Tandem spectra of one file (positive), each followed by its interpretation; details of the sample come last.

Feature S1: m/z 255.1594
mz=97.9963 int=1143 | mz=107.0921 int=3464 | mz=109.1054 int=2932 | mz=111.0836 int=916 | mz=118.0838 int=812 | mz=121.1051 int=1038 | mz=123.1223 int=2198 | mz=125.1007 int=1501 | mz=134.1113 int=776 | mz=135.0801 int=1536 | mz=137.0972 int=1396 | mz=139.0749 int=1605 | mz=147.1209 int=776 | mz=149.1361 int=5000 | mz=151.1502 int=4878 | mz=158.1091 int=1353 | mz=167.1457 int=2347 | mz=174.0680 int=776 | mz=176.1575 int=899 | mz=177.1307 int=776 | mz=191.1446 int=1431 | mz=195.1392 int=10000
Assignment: Tentative composition C14H23O4+. Elutes at 282 s.
Fragment ions: 195.1392: C12H19O2+ | 191.1446: C13H19O+ | 158.1091: C12H14+• | 151.1502: C11H19+ | 139.0749: C8H11O2+ | 137.0972: C9H13O+ | 135.0801: C9H11O+

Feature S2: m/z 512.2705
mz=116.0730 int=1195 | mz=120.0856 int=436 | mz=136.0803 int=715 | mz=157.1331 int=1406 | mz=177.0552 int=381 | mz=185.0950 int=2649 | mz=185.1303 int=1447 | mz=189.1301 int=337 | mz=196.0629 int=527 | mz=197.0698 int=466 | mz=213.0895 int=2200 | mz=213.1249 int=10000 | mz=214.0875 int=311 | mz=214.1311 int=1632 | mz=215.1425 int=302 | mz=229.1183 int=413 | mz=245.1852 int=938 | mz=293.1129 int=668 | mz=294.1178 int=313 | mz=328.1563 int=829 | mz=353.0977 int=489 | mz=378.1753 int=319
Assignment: Tentative composition C23H38N5O8+. Elutes at 154 s.
Possible structures for C23H37N5O8 [M+H]+ (probability): CCC(C)C(NC(=O)C(C)N)C(=O)NC(CC(=O)O)C(=O)N1CCCC1C(=O)N1CCCC1C(=O)O (in silico): 0.11 | none of these: 0.89
Fragment ions: 353.0977: C15H17N2O8+ | 213.1249: C10H17N2O3+ | 213.0895: C9H13N2O4+ | 185.1303: C9H17N2O2+ | 185.0950: C11H11N3+•

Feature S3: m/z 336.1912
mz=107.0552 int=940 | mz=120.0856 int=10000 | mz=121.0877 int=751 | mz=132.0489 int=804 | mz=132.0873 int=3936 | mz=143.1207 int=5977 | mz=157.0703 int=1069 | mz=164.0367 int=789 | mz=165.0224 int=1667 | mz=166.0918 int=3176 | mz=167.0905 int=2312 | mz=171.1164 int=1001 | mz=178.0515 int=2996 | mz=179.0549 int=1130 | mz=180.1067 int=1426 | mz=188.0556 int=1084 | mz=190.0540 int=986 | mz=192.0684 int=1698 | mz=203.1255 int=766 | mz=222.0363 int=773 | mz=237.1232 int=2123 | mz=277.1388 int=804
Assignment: Likely formula C17H25N3O4 ([M+H]+, ion C17H26N3O4+). Some main peaks are unassigned, so the spectrum may be mixed. Elutes at 165 s.

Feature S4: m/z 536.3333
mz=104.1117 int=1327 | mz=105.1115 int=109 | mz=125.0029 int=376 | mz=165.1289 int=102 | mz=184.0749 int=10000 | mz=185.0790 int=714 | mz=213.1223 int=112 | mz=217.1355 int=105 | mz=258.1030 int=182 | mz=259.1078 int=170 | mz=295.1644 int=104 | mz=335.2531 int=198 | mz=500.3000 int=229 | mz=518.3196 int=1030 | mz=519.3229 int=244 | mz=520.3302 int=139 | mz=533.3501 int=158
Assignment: Probably PC 18:1, C26H50NO8P, as [M+H]+. A better scan would help confirm this. Elutes at 294 s.
Fragment ions: 184.0749: C5H15NO4P+

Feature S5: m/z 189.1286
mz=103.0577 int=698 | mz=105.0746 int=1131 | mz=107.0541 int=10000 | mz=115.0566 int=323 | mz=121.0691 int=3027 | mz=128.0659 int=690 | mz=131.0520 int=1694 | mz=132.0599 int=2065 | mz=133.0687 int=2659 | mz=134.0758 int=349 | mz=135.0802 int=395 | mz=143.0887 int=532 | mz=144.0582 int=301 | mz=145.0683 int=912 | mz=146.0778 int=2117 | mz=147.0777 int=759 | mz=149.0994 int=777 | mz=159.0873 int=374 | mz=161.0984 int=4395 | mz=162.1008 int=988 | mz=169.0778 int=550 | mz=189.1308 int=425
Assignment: Tentative composition C13H17O+. This spectrum alone may not be enough to confirm it. Some main peaks are unassigned, so the spectrum may be mixed. Elutes at 314 s.

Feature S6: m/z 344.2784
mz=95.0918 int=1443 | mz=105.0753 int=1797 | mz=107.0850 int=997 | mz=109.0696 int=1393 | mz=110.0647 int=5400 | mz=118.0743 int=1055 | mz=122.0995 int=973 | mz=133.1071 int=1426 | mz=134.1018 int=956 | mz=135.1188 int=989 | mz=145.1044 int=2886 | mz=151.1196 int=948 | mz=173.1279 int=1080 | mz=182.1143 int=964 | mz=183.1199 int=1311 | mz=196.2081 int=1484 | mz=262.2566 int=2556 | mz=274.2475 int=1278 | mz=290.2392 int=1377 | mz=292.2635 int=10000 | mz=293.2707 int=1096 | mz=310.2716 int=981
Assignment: Tentative composition C19H38NO4+. Some main peaks are unassigned, so the spectrum may be mixed. Elutes at 297 s.

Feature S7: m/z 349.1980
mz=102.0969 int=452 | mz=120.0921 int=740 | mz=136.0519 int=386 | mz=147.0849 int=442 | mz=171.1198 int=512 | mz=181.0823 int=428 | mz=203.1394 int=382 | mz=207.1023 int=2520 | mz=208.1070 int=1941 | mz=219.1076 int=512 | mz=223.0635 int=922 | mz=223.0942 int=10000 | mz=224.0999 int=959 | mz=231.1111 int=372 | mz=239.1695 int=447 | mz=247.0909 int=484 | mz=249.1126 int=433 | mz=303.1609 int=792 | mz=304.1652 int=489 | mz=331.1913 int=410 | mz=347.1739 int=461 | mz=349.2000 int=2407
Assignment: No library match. Candidate ion formulas, none certain: C15H29N2O7+ (56% of fragment height). Elutes at 286 s.

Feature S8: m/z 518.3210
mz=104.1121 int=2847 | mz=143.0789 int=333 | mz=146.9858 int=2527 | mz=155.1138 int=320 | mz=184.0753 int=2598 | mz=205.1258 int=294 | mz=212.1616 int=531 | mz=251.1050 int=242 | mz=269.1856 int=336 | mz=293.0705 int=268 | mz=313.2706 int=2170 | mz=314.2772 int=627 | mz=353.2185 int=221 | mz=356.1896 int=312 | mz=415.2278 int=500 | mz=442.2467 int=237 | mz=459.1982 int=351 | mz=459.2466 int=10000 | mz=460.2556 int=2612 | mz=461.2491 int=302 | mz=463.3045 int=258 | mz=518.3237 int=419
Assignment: The ion is C24H50NNaO7P+. A better scan would help confirm this. Elutes at 362 s.

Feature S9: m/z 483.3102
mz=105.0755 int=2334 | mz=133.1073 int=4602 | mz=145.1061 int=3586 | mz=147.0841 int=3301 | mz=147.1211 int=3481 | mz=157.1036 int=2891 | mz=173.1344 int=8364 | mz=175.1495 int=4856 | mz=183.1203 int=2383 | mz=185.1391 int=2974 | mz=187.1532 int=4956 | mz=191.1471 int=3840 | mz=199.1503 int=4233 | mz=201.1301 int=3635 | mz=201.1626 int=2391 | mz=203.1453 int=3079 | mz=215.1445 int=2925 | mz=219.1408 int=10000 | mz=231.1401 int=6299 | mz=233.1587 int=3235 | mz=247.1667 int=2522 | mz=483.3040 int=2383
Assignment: The ion is C30H43O5+. Elutes at 275 s.

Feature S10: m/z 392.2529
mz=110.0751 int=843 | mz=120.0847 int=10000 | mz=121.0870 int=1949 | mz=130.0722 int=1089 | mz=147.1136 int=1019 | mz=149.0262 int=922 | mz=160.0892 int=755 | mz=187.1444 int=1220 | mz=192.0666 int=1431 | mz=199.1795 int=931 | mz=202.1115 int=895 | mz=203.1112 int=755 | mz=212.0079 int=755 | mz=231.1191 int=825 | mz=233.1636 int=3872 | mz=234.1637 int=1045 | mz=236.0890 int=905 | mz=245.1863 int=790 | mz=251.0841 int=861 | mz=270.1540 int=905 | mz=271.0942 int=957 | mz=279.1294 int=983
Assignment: Likely formula C21H33N3O4 ([M+H]+, ion C21H34N3O4+). Elutes at 212 s.

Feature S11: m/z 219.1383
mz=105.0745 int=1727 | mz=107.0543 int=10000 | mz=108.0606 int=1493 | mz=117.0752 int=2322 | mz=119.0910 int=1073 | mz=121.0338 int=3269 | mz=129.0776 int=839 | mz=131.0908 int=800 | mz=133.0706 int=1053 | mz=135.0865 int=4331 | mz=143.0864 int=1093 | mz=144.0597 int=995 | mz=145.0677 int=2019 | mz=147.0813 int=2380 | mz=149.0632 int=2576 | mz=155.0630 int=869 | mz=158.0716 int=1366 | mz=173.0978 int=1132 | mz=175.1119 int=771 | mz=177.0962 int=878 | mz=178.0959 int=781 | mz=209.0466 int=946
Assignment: Tentative composition C14H19O2+. Some main peaks are unassigned, so the spectrum may be mixed. Elutes at 267 s.

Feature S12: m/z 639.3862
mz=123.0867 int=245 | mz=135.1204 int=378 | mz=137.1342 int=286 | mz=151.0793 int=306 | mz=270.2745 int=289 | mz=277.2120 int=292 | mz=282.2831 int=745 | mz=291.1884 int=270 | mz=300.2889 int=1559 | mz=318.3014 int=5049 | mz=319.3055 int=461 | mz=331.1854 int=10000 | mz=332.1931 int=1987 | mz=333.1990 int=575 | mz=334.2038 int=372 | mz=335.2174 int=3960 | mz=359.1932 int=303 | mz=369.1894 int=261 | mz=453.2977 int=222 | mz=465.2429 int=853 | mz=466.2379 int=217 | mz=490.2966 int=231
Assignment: The ion is C36H56NaO8+. A better scan would help confirm this. Elutes at 331 s.

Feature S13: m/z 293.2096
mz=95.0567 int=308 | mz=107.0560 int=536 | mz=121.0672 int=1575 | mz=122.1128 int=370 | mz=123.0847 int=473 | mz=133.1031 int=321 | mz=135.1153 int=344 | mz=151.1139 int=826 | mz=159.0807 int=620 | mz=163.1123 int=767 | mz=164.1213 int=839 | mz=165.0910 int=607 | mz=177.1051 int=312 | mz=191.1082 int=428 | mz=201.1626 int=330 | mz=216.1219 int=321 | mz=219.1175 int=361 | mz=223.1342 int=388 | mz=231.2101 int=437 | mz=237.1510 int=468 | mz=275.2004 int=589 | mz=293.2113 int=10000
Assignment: Tentative composition C18H29O3+. Elutes at 340 s.

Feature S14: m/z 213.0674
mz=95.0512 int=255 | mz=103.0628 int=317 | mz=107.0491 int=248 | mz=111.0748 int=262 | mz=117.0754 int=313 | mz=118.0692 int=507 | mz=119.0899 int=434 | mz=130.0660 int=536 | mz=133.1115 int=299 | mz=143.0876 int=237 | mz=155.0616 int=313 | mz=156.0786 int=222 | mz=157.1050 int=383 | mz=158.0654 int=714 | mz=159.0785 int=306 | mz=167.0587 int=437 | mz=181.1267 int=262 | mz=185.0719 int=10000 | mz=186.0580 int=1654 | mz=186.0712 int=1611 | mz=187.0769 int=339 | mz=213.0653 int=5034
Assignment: [M+H]+ of C12H8N2O2, probably 2-Amino-3H-phenoxazin-3-one, Nc1cc2nc3ccccc3oc-2cc1=O. A better scan would help confirm this. Elutes at 234 s.
Possible structures for C12H8N2O2 [M+H]+ (probability): 2-Amino-3H-phenoxazin-3-one, Nc1cc2nc3ccccc3oc-2cc1=O: 0.75 | none of these: 0.25
Fragment ions: 213.0653: C12H9N2O2+ (precursor) | 185.0719: C11H9N2O+ | 130.0660: C9H8N+

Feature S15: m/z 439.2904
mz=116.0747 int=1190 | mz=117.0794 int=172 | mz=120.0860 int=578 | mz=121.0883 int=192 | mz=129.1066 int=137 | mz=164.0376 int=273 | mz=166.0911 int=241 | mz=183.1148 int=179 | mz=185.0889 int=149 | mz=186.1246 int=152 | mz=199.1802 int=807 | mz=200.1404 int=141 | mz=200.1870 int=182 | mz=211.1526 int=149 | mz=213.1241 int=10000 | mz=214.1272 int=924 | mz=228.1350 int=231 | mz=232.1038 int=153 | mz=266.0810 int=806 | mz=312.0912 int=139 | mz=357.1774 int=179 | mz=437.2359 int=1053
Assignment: [M+H]+ of C22H38N4O5; a weak lead is CCC(C)C(N)C(=O)NC(CC(C)C)C(=O)N1CCCC1C(=O)N1CCCC1C(=O)O or something close to it. Elutes at 170 s.
Possible structures for C22H38N4O5 [M+H]+ (probability): CCC(C)C(N)C(=O)NC(CC(C)C)C(=O)N1CCCC1C(=O)N1CCCC1C(=O)O: 0.15 | CCC(C)C(NC(=O)C(N)CC(C)C)C(=O)N1CCCC1C(=O)N1CCCC1C(=O)O (in silico): 0.06 | CC(C)CC(N)C(=O)NC(CC(C)C)C(=O)N1CCCC1C(=O)N1CCCC1C(=O)O (in silico): 0.05 | CCC(C)C(N)C(=O)NC(C(=O)N1CCCC1C(=O)N1CCCC1C(=O)O)C(C)CC (in silico): 0.04 | none of these: 0.70
Fragment ions: 213.1241: C10H17N2O3+ | 199.1802: C11H23N2O+

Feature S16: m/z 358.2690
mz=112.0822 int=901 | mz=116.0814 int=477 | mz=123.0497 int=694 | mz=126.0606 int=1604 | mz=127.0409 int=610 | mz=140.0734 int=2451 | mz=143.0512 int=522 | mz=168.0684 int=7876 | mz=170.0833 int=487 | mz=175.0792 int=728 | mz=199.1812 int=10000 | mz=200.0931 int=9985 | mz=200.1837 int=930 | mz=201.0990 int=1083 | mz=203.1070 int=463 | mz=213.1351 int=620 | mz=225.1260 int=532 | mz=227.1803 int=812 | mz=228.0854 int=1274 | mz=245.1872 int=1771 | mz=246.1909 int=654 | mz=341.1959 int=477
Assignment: Tentative composition C18H36N3O4+. A better scan would help confirm this. Elutes at 193 s.
Possible structures for C18H35N3O4 [M+H]+ (probability): Leu-leu-leu, CC(C)CC(N)C(=O)NC(CC(C)C)C(=O)NC(CC(C)C)C(=O)O: 0.24 | Ile-Ile-Ile, CCC(C)C(N)C(=O)NC(C(=O)NC(C(=O)O)C(C)CC)C(C)CC: 0.08 | Leu-Leu-Ile, CCC(C)C(NC(=O)C(CC(C)C)NC(=O)C(N)CC(C)C)C(=O)O: 0.04 | Leu-Ile-Ile, CCC(C)C(NC(=O)C(NC(=O)C(N)CC(C)C)C(C)CC)C(=O)O: 0.03 | Ile-Leu-Leu, CCC(C)C(N)C(=O)NC(CC(C)C)C(=O)NC(CC(C)C)C(=O)O: 0.03 | none of these: 0.58
Fragment ions: 245.1872: C12H25N2O3+ | 227.1803: C17H23+ | 200.0931: C9H14NO4+ | 199.1812: C11H23N2O+ | 170.0833: C8H12NO3+ | 143.0512: C10H7O+ | 127.0409: C6H7O3+ | 116.0814: C4H10N3O+

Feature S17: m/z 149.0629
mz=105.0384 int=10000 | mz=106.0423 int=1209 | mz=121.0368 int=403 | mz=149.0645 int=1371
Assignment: Likely formula C6H12O2S ([M+H]+, ion C6H13O2S+). A better scan would help confirm this. Elutes at 334 s.
Fragment ions: 149.0645: C6H13O2S+ (precursor) | 105.0384: C4H9OS+

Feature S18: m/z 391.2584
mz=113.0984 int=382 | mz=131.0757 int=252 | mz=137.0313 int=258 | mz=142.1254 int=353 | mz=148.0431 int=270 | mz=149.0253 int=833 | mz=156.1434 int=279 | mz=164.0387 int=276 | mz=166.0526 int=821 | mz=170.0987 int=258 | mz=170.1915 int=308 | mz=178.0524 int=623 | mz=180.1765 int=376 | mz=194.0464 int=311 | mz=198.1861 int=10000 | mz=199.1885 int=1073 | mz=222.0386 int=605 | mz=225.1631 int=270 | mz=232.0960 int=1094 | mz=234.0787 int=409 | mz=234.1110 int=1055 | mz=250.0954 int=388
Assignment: Tentative composition C22H35N2O4+. Elutes at 256 s.
Possible structures for C22H34N2O4 [M+H]+ (probability): Holrhizin H, CCCCCCCC(=O)NC(C(=O)NC(Cc1ccccc1)C(=O)O)C(C)C: 0.29 | none of these: 0.71
Fragment ions: 234.0787: C12H12NO4+ | 198.1861: C12H24NO+ | 149.0253: C8H5O3+

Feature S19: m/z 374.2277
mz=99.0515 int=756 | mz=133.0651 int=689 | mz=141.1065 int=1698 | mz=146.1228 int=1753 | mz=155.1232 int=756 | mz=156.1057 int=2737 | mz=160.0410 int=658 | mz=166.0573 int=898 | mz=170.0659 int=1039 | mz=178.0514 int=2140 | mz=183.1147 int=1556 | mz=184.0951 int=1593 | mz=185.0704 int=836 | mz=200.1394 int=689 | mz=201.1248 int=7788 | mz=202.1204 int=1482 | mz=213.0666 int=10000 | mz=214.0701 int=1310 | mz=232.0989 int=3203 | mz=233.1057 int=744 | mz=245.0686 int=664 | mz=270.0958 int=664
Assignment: Tentative composition C17H32N3O6+. Some main peaks are unassigned, so the spectrum may be mixed. Elutes at 204 s.

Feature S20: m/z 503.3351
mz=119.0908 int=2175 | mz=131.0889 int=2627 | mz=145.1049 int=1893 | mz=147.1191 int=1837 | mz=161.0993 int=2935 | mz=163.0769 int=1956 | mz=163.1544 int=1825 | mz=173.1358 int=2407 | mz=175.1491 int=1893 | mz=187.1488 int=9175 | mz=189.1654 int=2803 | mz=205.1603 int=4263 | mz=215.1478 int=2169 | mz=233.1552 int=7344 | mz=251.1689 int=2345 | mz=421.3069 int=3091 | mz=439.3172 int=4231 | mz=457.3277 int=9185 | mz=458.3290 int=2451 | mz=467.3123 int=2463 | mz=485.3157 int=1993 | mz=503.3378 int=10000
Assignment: The ion is C30H47O6+. A better scan would help confirm this. Elutes at 288 s.

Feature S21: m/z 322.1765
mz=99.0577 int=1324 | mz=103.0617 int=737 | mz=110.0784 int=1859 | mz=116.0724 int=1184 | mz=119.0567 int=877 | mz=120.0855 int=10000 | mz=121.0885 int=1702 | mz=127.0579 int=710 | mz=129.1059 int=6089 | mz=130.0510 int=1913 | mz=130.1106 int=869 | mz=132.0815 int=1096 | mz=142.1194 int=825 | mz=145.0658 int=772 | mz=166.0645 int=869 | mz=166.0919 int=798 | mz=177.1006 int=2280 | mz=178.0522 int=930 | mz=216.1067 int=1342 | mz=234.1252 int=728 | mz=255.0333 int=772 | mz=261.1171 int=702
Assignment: Likely formula C16H23N3O4 ([M+H]+, ion C16H24N3O4+). Some main peaks are unassigned, so the spectrum may be mixed. Elutes at 165 s.

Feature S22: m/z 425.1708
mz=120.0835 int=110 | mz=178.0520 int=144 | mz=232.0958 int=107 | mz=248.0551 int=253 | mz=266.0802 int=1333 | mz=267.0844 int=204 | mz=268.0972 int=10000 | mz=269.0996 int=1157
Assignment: Tentative composition C23H25N2O6+. Elutes at 240 s.
Fragment ions: 268.0972: C16H14NO3+ | 266.0802: C13H14O6+•

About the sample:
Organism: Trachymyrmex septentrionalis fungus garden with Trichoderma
Mass spectrometer: impact
Material: fungus garden
Treatment: Trichoderma sp. JKS1921
Extract: dichloromethane-methanol 2:1
Data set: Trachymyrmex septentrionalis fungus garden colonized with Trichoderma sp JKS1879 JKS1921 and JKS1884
Keywords: Fungus garden, Trichoderma
